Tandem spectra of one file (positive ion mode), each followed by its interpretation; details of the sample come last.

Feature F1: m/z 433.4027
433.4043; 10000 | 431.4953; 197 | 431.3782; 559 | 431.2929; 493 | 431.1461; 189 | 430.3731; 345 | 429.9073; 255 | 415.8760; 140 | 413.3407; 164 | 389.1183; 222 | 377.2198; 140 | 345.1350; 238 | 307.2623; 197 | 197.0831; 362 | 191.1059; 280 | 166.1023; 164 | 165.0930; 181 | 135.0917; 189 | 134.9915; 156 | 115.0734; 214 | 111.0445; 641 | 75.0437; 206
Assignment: Composition C29H53O2+; not identified further. This scan alone may not settle the call. RT = 812 s

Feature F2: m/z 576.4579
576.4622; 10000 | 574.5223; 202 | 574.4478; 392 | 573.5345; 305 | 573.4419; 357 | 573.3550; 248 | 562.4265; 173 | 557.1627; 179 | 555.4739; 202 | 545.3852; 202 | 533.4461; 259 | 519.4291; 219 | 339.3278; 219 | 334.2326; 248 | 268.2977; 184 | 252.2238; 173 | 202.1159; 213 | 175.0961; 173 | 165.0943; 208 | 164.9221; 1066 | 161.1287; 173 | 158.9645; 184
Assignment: Ion formula probably C33H63NNaO5+. This ion alone may not settle the call. RT = 806 s

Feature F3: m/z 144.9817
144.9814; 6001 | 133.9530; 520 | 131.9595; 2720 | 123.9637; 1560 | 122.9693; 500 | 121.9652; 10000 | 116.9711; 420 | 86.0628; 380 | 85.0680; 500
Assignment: Reads as inorganic or metal-containing ion. (p = 0.80). RT = 813 s

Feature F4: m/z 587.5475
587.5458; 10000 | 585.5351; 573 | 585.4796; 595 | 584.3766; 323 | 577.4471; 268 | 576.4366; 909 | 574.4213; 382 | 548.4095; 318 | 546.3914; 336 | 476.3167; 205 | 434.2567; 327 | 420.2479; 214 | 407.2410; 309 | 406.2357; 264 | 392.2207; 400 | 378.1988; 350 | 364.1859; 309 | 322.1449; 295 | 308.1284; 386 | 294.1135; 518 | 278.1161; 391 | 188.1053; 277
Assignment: Composition C36H72N2NaO2+; not identified further. This ion alone may not settle the call. RT = 810 s

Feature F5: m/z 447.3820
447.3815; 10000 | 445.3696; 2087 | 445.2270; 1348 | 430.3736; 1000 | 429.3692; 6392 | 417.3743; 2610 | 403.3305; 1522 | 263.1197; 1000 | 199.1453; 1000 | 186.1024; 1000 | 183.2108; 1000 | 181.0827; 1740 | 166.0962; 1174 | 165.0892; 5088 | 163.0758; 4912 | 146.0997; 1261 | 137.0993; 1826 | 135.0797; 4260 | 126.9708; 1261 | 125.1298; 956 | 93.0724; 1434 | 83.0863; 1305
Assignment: Composition C29H51O3+; not identified further. RT = 800 s

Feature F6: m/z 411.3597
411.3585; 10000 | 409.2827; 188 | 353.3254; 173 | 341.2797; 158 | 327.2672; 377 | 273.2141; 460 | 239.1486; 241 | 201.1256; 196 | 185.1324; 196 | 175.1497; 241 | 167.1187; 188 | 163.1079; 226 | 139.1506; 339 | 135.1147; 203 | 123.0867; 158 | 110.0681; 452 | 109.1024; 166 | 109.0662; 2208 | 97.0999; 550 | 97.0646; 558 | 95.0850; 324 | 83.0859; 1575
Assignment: Ion formula probably C29H47O+. This scan alone may not settle the call. RT = 809 s

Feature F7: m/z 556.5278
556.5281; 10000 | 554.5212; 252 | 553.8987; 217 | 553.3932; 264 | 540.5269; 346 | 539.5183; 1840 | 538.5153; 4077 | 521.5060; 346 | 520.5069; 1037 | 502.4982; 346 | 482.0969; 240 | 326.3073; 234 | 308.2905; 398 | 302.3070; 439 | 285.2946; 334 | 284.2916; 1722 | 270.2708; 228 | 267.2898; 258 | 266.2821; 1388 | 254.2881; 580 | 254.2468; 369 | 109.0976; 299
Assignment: A weak lead: Cer 34:0;O3, C34H69NO4, [M+H]+. This scan alone may not settle the call. (p = 0.54). RT = 795 s.
Assigned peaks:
- 254.2468 C16H32NO+
- 266.2821 C18H36N+
- 302.3070 C18H40NO2+
- 502.4982 C34H64NO+ (3 H2O lost)
- 520.5069 C34H66NO2+ (2 H2O lost)
- 538.5153 C34H68NO3+ (H2O lost)

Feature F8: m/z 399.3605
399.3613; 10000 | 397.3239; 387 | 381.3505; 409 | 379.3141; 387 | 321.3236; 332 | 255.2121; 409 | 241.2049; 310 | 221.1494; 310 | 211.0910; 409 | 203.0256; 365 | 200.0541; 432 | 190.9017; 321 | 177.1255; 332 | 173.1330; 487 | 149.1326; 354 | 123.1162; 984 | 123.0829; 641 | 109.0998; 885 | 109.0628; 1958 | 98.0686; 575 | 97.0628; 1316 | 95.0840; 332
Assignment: Composition C28H47O+; not identified further. RT = 801 s

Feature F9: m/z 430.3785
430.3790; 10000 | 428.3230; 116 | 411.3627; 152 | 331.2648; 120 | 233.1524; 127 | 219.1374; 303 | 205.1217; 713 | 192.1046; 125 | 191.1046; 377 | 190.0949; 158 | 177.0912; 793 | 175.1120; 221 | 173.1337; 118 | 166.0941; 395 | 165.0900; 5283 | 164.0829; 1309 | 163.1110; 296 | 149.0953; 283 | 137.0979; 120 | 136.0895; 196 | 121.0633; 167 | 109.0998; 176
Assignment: Ion formula probably C29H49O2+. The selected precursor is its M+1 isotope peak. (p = 0.75). RT = 815 s

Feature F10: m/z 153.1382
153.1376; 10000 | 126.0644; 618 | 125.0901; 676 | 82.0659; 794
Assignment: Composition C9H17N2+; not identified further. RT = 812 s

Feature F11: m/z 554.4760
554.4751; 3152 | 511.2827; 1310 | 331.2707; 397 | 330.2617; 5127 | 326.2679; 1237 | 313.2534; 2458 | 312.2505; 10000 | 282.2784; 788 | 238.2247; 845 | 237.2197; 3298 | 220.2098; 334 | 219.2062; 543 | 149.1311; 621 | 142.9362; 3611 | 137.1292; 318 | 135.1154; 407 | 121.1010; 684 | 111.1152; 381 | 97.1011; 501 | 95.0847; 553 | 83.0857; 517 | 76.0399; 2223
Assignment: Ion C33H64NO5+, likely [M+H]+ of C33H63NO5; structure open. This scan alone may not settle the call. (p = 0.71). RT = 809 s.
Candidates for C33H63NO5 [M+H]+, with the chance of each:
- Topostin B-553, CCCCCCCCCCCCCC(CC(=O)NCC(=O)O)OC(=O)CCCCCCCCCCCC(C)C (17%)
- 5-oxo-2-(tetradecanoylamino)-5-tetradecoxypentanoic acid, CCCCCCCCCCCCCCOC(=O)CCC(NC(=O)CCCCCCCCCCCCC)C(=O)O (4%)
- other (79%)
Assigned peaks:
- 76.0399 C2H6NO2+
- 83.0857 C6H11+
- 95.0847 C7H11+
- 97.1011 C7H13+
- 121.1010 C9H13+
- 135.1154 C10H15+
- 149.1311 C11H17+
- 237.2197 C16H29O+
- 282.2784 C18H36NO+
- 312.2505 C18H34NO3+
- 326.2679 C19H36NO3+
- 330.2617 C18H36NO4+
- 554.4751 C33H64NO5+ precursor

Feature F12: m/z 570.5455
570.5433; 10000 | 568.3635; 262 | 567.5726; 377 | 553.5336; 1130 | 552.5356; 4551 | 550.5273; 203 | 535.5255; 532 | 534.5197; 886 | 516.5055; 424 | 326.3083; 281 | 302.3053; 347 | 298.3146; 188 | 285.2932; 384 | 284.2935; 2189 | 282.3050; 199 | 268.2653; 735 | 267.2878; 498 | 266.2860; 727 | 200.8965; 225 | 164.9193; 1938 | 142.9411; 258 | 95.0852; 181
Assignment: A weak lead: Cer 35:0;O3, C35H71NO4, [M+H]+. This scan alone may not settle the call. (p = 0.69). RT = 812 s.
Assigned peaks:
- 284.2935 C18H38NO+
- 302.3053 C18H40NO2+
- 534.5197 C35H68NO2+ (2 H2O lost)
- 552.5356 C35H70NO3+ (H2O lost)
- 570.5433 C35H72NO4+ precursor

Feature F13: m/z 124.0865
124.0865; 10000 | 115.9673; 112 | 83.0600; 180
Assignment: Ion formula probably C6H10N3+. This scan alone may not settle the call. (p = 0.88). RT = 803 s.
Assigned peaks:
- 83.0600 C4H7N2+ (C2H3N lost)
- 124.0865 C6H10N3+ precursor

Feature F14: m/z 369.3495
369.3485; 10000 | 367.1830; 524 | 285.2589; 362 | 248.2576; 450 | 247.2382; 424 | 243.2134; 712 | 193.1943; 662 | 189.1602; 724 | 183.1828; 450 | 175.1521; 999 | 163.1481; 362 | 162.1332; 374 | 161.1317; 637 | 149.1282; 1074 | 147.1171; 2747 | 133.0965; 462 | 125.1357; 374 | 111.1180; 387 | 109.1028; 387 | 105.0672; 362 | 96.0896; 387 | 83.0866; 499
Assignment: Ion formula probably C27H45+. RT = 800 s

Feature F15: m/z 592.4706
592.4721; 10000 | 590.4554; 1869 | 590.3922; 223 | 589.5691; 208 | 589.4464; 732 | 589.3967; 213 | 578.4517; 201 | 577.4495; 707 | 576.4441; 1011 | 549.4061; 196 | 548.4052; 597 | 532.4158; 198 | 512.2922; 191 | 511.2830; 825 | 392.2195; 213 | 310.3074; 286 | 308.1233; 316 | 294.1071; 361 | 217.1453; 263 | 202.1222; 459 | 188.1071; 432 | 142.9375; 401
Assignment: Unknown. RT = 818 s

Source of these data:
Species: Mus musculus
MS platform: maXis
Study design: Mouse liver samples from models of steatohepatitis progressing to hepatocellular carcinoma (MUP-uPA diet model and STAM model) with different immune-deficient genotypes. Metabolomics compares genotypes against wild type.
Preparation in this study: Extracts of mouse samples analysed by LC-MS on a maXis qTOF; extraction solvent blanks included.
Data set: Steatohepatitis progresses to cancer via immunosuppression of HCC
Tags: HCC, NAFLD, NASH
MassIVE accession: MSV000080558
